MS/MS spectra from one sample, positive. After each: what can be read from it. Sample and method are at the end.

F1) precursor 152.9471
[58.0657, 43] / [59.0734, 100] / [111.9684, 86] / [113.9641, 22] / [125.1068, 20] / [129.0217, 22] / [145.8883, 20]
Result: Formula: undetermined. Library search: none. Retention 7.4 min.

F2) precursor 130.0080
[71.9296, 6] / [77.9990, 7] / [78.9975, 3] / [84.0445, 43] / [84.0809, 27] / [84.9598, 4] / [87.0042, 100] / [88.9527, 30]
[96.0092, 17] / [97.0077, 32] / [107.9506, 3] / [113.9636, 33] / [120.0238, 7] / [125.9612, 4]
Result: Formula: undetermined. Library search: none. Retention 7.4 min.

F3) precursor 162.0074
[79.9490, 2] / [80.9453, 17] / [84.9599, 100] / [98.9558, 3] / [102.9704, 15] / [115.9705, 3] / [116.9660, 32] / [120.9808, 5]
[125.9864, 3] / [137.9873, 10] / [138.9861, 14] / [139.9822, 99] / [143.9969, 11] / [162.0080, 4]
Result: Reads as inorganic or metal-containing ion. (p = 0.80). Retention 7.4 min.

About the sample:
Run details: blank or medium control
